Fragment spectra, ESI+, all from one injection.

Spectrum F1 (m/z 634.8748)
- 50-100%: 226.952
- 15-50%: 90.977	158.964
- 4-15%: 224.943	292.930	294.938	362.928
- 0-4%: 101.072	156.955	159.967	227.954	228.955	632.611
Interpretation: Likely inorganic or metal-containing ion. RT 22.5 min.

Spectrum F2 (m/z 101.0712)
- 50-100%: 59.060 [C2H7N2+ (C2H2O lost)]
- 4-15%: 74.096	84.068
- 0-4%: 55.054	60.044	60.057	72.080
Interpretation: C4H9N2O+; most likely C4H8N2O as [M+H]+. No structure assigned. Likely class: Carboxylic acids and derivatives. RT 23.1 min.
Chance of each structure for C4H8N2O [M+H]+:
- N-(1-aminoethylidene)acetamide, CC(=O)N=C(C)N: 0.20
- N-(methyliminomethyl)acetamide, CN=CNC(C)=O: 0.05
- other: 0.75

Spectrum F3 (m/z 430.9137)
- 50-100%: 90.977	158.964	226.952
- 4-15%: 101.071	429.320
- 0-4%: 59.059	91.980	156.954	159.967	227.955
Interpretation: Likely salt cluster ion: C6H6O12Na7+. RT 22.8 min.

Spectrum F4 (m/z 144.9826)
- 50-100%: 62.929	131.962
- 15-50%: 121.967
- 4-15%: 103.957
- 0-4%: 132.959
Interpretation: Likely inorganic or metal-containing ion. RT 22.7 min.

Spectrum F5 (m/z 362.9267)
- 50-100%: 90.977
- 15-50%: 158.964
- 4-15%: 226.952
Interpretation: Likely salt cluster ion: C5H5O10Na6+. RT 22.9 min.

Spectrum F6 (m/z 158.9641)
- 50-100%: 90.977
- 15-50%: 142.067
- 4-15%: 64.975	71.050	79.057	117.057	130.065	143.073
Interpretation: Likely inorganic or metal-containing ion. This scan alone may not settle the call. RT 22.6 min.

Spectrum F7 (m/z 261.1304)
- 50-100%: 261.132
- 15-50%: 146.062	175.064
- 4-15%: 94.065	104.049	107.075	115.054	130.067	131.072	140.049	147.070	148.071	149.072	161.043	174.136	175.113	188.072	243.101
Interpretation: Small ions: 115.054 C9H7+, 94.065 C6H8N+. RT 23.1 min.

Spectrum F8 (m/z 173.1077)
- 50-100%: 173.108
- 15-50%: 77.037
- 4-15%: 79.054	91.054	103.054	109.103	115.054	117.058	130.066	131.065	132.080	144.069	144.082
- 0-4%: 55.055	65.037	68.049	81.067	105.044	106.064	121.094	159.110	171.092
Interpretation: Tentative composition C11H13N2+. RT 23.2 min.

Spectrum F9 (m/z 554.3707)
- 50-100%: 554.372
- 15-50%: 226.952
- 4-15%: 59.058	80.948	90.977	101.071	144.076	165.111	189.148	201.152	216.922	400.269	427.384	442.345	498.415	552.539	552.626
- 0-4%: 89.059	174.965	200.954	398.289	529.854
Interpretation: Small ions: 144.076 C5H10N3O2+, 101.071 C4H9N2O+, 89.059 C4H9O2+. Commonly read as 89.059 (polyethylene glycol unit), though other structures fit. RT 23.0 min.

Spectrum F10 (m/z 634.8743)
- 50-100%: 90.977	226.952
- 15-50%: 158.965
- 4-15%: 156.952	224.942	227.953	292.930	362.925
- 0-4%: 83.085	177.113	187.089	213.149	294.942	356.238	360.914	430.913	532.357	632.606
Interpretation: Likely inorganic or metal-containing ion. RT 22.9 min.

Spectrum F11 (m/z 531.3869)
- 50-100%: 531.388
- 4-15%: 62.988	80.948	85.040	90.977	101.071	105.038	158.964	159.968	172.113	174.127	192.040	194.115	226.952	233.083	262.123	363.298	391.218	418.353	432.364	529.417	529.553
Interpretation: Small ions: 172.113 C12H14N+, 101.071 C4H9N2O+, 85.040 C3H5N2O+. RT 22.6 min.

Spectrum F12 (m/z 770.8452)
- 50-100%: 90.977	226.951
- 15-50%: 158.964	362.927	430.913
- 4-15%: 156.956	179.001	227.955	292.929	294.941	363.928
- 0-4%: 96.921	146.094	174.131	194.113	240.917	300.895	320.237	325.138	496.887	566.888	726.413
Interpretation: Likely salt cluster ion: C8H15O23P2Na10+. RT 22.5 min.

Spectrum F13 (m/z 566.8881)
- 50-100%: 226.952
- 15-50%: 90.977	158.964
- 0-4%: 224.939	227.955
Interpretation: Likely inorganic or metal-containing ion. RT 23.1 min.

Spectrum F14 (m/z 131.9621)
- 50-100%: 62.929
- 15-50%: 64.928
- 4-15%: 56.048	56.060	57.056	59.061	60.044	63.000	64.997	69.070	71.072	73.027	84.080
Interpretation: Likely inorganic or metal-containing ion. RT 23.3 min.

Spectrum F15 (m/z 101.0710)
- 50-100%: 59.060 [C2H7N2+ (C2H2O lost)]
- 4-15%: 58.065 [C3H8N+ (HNCO lost)]	60.064	74.095
- 0-4%: 60.045	72.083	101.071 [precursor]
Interpretation: C4H9N2O+; most likely C4H8N2O as [M+H]+. No structure assigned. Likely class: Carboxylic acids and derivatives. RT 22.6 min.
Chance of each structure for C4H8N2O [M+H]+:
- N-(1-aminoethylidene)acetamide, CC(=O)N=C(C)N: 0.20
- N-(methyliminomethyl)acetamide, CN=CNC(C)=O: 0.05
- other: 0.75

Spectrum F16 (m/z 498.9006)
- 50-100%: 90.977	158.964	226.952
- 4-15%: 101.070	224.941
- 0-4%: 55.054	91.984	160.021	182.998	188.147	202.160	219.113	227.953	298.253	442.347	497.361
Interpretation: Likely salt cluster ion: C7H3O10F6Na6+. RT 22.7 min.

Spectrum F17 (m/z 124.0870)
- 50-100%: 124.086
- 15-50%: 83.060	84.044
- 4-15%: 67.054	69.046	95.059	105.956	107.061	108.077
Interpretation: Ion formula C6H10N3+; adduct and structure open. This scan alone may not settle the call. RT 22.6 min.

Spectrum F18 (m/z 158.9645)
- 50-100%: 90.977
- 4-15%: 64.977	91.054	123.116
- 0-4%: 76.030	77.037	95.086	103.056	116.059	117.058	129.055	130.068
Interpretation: Likely inorganic or metal-containing ion. RT 23.0 min.

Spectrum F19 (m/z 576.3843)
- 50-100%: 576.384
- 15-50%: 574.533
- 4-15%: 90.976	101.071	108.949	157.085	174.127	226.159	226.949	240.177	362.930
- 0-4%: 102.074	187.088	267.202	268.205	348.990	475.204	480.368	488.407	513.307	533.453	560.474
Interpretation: Small ions: 174.127 C12H16N+, 101.071 C4H9N2O+. RT 23.1 min.

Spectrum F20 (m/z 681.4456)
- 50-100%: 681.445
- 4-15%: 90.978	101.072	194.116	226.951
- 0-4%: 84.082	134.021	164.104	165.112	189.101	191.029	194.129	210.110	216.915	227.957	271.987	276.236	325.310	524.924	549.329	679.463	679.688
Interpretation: Small ions: 165.112 C7H17O4+, 101.072 C4H9N2O+. RT 23.2 min.

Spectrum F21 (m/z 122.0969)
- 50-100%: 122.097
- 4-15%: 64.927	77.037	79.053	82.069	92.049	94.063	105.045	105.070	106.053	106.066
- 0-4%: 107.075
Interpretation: C8H12N+; most likely C8H11N as [M+H]+. No structure assigned. RT 23.1 min.

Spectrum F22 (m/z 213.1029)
- 50-100%: 169.076 [C11H9N2+ (C2H4O lost)]	170.083	213.103 [precursor]
- 15-50%: 198.079 [C12H10N2O+•]
- 4-15%: 87.024	90.046	101.078	115.057	127.088	128.046	142.064 [C10H8N+ (C3H5NO lost)]	143.059	144.081 [C10H10N+ (C3H3NO lost)]	146.083	155.061 [C10H7N2+ (C3H6O lost)]	157.075	171.088	199.080
- 0-4%: 66.045	71.072	129.057	153.047
Interpretation: C13H13N2O+; most likely C13H12N2O as [M+H]+. No structure assigned. This scan alone may not settle the call. RT 22.9 min.
Chance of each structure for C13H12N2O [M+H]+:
- Harmine, COc1ccc2c(c1)[nH]c1c(C)nccc12: 0.39
- 6-Methoxyharman, COc1ccc2[nH]c3c(C)nccc3c2c1: 0.08
- 7-methoxy-1-methyl-2H-pyrido[3,4-b]indole, COc1ccc2c3cc[nH]c(C)c-3nc2c1: 0.05
- other: 0.48

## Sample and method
Sample origin: Pseudomonas aeruginosa
Acquired on: timsTOF Pro
Extract: methanol
Strain: isolate CH4591
Method: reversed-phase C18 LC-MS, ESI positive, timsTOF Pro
Medium: LB medium
Material: bacterial cell pellet
Time: grown to OD600 about 2
Title: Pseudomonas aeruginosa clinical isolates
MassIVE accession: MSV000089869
